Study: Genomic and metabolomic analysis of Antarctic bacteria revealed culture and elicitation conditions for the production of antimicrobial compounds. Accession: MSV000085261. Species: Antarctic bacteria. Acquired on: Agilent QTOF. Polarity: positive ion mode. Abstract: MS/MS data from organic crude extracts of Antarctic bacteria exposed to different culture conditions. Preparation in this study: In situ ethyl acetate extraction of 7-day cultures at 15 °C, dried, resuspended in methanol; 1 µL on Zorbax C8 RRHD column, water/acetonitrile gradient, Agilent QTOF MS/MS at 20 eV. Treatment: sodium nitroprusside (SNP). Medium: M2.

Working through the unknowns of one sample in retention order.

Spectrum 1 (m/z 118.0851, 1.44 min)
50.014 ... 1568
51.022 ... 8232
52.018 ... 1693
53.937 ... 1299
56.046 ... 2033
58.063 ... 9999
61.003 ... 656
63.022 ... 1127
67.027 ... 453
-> Ion formula C5H12NO2+; adduct and structure open. This scan alone may not settle the call. Much of the strong signal is not assigned to this ion.

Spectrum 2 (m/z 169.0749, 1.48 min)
51.022 ... 4589 "C4H3+"
52.030 ... 3171
63.023 ... 9687 "C5H3+"
65.038 ... 5248 "C5H5+"
75.021 ... 3972
86.014 ... 3005
88.029 ... 5380
89.038 ... 9999 "C7H5+"
113.035 ... 2973
115.052 ... 4091
-> Tentatively Norharman, c1ccc2c(c1)[nH]c1cnccc12 (C11H8N2, [M+H]+). Confidence 0.52.
Possible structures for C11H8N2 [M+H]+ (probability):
- Norharman, c1ccc2c(c1)[nH]c1cnccc12 0.52
- C1=Cc2c[nH]c3cccc(c23)C=N1 0.04
- something else 0.44

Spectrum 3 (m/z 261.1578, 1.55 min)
51.022 ... 2824 "C4H3+"
56.048 ... 2086 "C3H6N+"
77.037 ... 9999 "C6H5+"
91.053 ... 5195 "C7H7+"
103.053 ... 3779 "C8H7+"
115.050 ... 1188 "C4H7N2O2+"
120.075 ... 1542
132.072 ... 1322
193.079 ... 1666
206.087 ... 1214
-> C15H21N2O2+; most likely C15H20N2O2 as [M+H]+. No structure assigned. This scan alone may not settle the call. Confidence 0.74.

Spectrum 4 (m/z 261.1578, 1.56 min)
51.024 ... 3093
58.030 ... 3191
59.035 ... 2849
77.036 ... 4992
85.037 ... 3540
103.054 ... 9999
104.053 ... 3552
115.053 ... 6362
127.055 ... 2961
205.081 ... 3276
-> Ion formula probably C15H21N2O2+. This scan alone may not settle the call.

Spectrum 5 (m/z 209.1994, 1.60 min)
51.022 ... 7797 "C4H3+"
53.038 ... 9999 "C4H5+"
55.054 ... 9569 "C4H7+"
66.040 ... 6830
77.037 ... 7114 "C6H5+"
78.032 ... 3078 "C5H4N+"
144.063 ... 8803
166.059 ... 9516
167.076 ... 4492
191.073 ... 3137
-> Ion formula C13H25N2+; adduct and structure open. This scan alone may not settle the call. Confidence 0.96.
Possible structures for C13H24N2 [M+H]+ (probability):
- N,N'-dicyclohexylmethanimidamide, C(=NC1CCCCC1)NC1CCCCC1 0.13
- something else 0.87

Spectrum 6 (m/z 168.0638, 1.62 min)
51.023 ... 4836 "C4H3+"
53.037 ... 1732 "C4H5+"
54.034 ... 2085 "C3H4N+"
55.053 ... 9999 "C4H7+"
56.014 ... 2793 "C2H2NO+"
63.019 ... 3772
72.044 ... 4821 "C3H6NO+"
86.012 ... 1732
89.037 ... 2044 "C7H5+"
114.044 ... 1982
-> Ion formula C8H10NO3+; adduct and structure open. This scan alone may not settle the call. Confidence 0.94.

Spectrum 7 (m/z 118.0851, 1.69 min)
50.014 ... 4672
51.022 ... 9999 "C4H3+"
58.065 ... 4550 "C3H8N+"
62.013 ... 2317
63.024 ... 862
-> Ion formula probably C5H12NO2+. Likely class: Carboxylic acids and derivatives. Confidence 0.67.

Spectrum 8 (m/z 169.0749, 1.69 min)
51.022 ... 2829 "C4H3+"
63.022 ... 4296 "C5H3+"
65.037 ... 4428 "C5H5+"
74.014 ... 2397
86.014 ... 3891
88.030 ... 1783
89.038 ... 9999 "C7H5+"
113.039 ... 2215 "C9H5+"
115.049 ... 2568
140.047 ... 2629
-> Tentatively Norharman, c1ccc2c(c1)[nH]c1cnccc12 (C11H8N2, [M+H]+). Confidence 0.52.
Possible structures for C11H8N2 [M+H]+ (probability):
- Norharman, c1ccc2c(c1)[nH]c1cnccc12 0.52
- C1=Cc2c[nH]c3cccc(c23)C=N1 0.04
- something else 0.44

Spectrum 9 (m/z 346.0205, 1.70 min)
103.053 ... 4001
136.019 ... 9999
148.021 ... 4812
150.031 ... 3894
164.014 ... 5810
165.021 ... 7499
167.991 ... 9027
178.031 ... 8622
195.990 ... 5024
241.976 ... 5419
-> Candidate ion formulas, none certain: C12H12NO9S+ (100% of fragment height).

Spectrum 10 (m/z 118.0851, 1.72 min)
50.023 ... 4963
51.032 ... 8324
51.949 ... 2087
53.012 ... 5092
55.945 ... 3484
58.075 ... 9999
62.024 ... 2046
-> Ion formula C5H12NO2+; adduct and structure open. This scan alone may not settle the call. Much of the strong signal is not assigned to this ion.

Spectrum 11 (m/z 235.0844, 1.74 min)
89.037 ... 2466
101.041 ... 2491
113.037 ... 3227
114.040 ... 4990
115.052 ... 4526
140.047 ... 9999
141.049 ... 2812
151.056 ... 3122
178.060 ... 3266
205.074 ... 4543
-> Ion formula probably C15H11N2O+. This scan alone may not settle the call. Much of the strong signal is not assigned to this ion.

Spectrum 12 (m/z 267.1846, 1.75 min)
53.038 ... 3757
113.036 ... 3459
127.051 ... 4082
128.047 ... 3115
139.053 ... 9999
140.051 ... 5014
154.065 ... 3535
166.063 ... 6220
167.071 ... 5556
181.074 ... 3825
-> Probably not a sample metabolite as such: calcium adduct ion, CaC14H29NO+. Confidence 0.55.

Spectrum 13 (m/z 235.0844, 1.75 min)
65.038 ... 2195 "C5H5+"
114.044 ... 2583
115.054 ... 2627 "C9H7+"
117.057 ... 2115
140.049 ... 9999 "C10H6N+"
141.055 ... 3022
151.054 ... 5209 "C12H7+"
177.058 ... 1925
178.063 ... 1933 "C13H8N+"
205.075 ... 2922 "C14H9N2+"
-> C15H11N2O+; most likely C15H10N2O as [M+H]+. No structure assigned. This scan alone may not settle the call. Confidence 0.86.
Possible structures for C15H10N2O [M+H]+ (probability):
- Cc1cc(=O)c2nccc3c4ccccc4n1c23 0.14
- something else 0.86

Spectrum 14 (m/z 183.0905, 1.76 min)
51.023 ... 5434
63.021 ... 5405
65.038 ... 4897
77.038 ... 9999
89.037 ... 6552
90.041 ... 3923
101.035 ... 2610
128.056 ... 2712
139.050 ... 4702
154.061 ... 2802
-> Ion formula C12H11N2+; adduct and structure open. This scan alone may not settle the call. Much of the strong signal is not assigned to this ion.

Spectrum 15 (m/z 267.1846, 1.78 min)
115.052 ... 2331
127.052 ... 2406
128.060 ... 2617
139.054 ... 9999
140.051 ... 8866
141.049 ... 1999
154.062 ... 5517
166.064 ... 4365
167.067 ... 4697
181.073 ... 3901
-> Probably not a sample metabolite as such: calcium adduct ion, CaC14H29NO+. Confidence 0.55.
